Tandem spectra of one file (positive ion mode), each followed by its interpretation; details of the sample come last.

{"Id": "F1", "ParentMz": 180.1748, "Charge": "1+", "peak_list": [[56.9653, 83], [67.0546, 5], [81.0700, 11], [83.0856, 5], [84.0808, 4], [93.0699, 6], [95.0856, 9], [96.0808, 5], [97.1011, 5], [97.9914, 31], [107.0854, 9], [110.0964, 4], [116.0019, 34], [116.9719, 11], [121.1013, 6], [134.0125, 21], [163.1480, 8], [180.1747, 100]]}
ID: Composition C12H22N+; not identified further. Another ion of the same compound would help confirm this. Some main peaks are unassigned, so the spectrum may be mixed. RT 258 s.

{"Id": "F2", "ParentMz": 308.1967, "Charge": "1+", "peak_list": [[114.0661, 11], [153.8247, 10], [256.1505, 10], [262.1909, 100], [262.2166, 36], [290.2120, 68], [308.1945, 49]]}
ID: Precursor loses CH2O2 to 262.1909. Fragments with one fitting formula: 114.0661 C4H8N3O+. RT 263 s.

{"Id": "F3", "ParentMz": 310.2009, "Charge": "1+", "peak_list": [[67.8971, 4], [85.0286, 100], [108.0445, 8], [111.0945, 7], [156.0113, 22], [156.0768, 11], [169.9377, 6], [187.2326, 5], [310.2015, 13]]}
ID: Ion formula probably C17H28NO4+. This spectrum alone may not be enough to confirm it. (p = 0.79). RT 234 s.
Fragment ions: 310.2015 C17H28NO4+ precursor; 108.0445 C6H6NO+; 85.0286 C4H5O2+

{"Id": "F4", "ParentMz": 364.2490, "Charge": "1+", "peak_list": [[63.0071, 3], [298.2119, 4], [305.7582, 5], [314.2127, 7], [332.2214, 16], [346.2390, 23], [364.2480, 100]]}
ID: Ion C21H34NO4+, likely [M+H]+ of C21H33NO4; structure open. RT 247 s.

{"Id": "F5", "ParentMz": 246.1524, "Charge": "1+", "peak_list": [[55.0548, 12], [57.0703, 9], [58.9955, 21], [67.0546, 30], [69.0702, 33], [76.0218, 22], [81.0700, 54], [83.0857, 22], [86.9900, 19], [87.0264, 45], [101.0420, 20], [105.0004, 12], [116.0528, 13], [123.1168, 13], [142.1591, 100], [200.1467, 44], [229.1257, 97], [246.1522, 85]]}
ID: [M+H]+ of C12H23NO2S, probably 2-octyl-1,3-thiazolidine-4-carboxylic acid, CCCCCCCCC1NC(C(=O)O)CS1. (p = 0.70). RT 262 s.
Fragment ions: 246.1522 C12H24NO2S+ precursor; 229.1257 C12H21O2S+ (loss of NH3); 200.1467 C11H22NS+ (loss of CH2O2); 142.1591 C9H20N+; 123.1168 C9H15+; 116.0528 C5H10NS+; 105.0004 C3H5O2S+; 101.0420 C5H9S+; 87.0264 C4H7S+; 86.9900 C3H3OS+; 83.0857 C6H11+; 81.0700 C6H9+; 76.0218 C2H6NS+; 69.0702 C5H9+; 67.0546 C5H7+; 58.9955 C2H3S+; 57.0703 C4H9+; 55.0548 C4H7+
Chance of each structure for C12H23NO2S [M+H]+: 0.70 2-octyl-1,3-thiazolidine-4-carboxylic acid, CCCCCCCCC1NC(C(=O)O)CS1; 0.30 something else

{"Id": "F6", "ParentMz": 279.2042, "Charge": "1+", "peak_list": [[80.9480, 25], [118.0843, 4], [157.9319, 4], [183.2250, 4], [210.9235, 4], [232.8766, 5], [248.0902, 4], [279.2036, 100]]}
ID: Ion formula probably C14H28N2NaO2+. Another ion of the same compound would help confirm this. RT 246 s.

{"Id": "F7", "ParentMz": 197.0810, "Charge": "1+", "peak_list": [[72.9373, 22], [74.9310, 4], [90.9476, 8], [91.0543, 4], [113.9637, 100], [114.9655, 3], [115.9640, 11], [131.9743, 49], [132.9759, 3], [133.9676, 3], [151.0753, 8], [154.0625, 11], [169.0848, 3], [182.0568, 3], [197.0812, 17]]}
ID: Ion C10H13O4+, likely [M+H]+ of C10H12O4; structure open. Some main peaks are unassigned, so the spectrum may be mixed. RT 243 s.

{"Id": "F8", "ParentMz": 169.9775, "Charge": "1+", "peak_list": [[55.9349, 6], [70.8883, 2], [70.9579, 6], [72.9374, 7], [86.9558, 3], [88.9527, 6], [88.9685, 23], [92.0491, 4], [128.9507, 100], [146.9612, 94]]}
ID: Likely inorganic or metal-containing ion. (p = 0.80). RT 231 s.

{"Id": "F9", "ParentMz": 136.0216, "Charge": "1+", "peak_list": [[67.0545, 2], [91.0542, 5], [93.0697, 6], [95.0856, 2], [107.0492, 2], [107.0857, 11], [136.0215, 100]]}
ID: Ion formula probably C7H6NS+. RT 224 s.

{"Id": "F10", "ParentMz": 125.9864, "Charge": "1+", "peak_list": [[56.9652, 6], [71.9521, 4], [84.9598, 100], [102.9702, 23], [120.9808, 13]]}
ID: Likely calcium adduct ion: CaC3H4NO2+. (p = 0.65). RT 249 s.

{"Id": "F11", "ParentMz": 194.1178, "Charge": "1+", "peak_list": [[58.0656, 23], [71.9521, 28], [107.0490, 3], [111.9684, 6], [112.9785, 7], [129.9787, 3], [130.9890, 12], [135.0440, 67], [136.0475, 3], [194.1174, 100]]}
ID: Ion C11H16NO2+, likely [M]+ of C11H16NO2; structure open. (p = 0.81). RT 248 s.
Fragment ions: 194.1174 C11H16NO2+ precursor; 135.0440 C8H7O2+ (loss of C3H9N); 107.0490 C7H7O+ (loss of C4H9NO); 58.0656 C3H8N+
Chance of each structure for C11H16NO2 [M]+: 0.48 (4-carboxyphenyl)methyl-trimethylazanium, C[N+](C)(C)Cc1ccc(C(=O)O)cc1; 0.03 (3-carboxyphenyl)methyl-trimethylazanium, C[N+](C)(C)Cc1cccc(C(=O)O)c1; 0.49 something else

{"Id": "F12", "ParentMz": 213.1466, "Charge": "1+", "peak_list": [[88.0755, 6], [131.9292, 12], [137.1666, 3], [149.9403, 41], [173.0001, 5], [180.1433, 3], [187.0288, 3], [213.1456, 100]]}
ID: Likely inorganic or metal-containing ion. (p = 0.80). RT 243 s.

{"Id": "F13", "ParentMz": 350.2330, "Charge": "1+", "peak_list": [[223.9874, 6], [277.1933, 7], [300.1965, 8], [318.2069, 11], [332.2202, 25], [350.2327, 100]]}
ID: Ion formula probably C20H32NO4+. This scan alone may not settle the call. RT 230 s.

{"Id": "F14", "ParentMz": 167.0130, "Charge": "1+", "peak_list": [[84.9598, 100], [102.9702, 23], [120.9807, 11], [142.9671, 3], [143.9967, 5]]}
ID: Likely inorganic or metal-containing ion. (p = 0.80). RT 240 s.

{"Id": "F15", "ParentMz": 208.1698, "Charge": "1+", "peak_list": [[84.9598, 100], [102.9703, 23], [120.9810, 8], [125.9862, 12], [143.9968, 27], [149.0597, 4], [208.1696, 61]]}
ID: Ion formula probably C13H22NO+. This scan alone may not settle the call. Some main peaks are unassigned, so the spectrum may be mixed. RT 249 s.

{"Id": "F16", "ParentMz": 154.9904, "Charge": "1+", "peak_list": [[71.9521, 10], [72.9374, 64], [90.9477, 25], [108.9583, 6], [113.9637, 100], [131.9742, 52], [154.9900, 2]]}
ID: Likely inorganic or metal-containing ion. (p = 0.80). RT 238 s.

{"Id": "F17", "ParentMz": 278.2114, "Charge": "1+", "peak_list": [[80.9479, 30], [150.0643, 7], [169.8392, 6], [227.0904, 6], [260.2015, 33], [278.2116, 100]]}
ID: Ion C17H28NO2+, likely [M+H]+ of C17H27NO2; structure open. RT 228 s.

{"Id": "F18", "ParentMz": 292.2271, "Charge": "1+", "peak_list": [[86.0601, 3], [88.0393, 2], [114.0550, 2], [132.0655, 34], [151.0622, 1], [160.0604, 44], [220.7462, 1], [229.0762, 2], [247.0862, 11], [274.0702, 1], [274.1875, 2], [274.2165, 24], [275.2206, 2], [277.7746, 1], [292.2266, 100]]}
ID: Ion formula probably C18H30NO2+. RT 238 s.

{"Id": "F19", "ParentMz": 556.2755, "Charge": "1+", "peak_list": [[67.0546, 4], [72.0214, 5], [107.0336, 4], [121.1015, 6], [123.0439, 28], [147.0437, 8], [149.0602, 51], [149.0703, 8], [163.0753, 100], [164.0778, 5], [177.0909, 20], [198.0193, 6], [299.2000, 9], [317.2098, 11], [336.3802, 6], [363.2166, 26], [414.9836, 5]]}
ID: Ion C27H42NO11+, likely [M+NH4]+ of C27H38O11; structure open. (p = 0.89). RT 273 s.
Fragment ions: 363.2166 C21H31O5+; 317.2098 C20H29O3+; 299.2000 C20H27O2+; 177.0909 C11H13O2+; 163.0753 C10H11O2+; 149.0602 C9H9O2+; 147.0437 C9H7O2+; 123.0439 C7H7O2+; 121.1015 C9H13+; 107.0336 C3H7O4+; 67.0546 C5H7+

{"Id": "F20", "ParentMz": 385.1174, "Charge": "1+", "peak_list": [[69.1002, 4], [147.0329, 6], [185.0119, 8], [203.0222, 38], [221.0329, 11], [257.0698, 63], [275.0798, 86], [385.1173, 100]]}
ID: Likely metal adduct ion. (p = 0.51). RT 236 s.

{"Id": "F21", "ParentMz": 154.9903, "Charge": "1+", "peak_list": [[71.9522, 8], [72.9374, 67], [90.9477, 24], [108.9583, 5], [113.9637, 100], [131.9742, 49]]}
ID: Likely inorganic or metal-containing ion. (p = 0.80). RT 269 s.

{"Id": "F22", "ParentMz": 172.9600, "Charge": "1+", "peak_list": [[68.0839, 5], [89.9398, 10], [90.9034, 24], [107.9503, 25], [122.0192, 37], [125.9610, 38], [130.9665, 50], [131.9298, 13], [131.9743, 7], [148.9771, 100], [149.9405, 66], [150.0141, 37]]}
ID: Likely inorganic or metal-containing ion. (p = 0.80). RT 253 s.

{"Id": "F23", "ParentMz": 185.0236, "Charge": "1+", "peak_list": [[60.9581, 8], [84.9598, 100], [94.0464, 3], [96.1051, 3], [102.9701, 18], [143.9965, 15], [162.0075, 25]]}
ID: Likely calcium adduct ion: CaC5H9N2O3+. (p = 0.93). RT 247 s.

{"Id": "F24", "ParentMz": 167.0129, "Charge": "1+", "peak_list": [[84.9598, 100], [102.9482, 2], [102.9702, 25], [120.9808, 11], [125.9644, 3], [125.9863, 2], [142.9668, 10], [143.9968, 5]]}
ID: Likely inorganic or metal-containing ion. (p = 0.80). RT 271 s.

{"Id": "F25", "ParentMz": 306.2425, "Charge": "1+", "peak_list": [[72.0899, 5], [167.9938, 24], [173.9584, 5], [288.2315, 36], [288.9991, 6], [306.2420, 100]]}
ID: Composition C19H32NO2+; not identified further. RT 270 s.

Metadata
Sample origin: Homo sapiens
MS platform: Q Exactive
Material: blood plasma
Sampling clock time: 5:20
Method: C18 positive mode Q Exactive
Clinical group: sleep deprivation
Time: Visit1
Extract: methanol-water (4:1)
Dataset: ONR Primary - Human-Plasma
Keywords: GNPS, metabolomics, sleep, humans
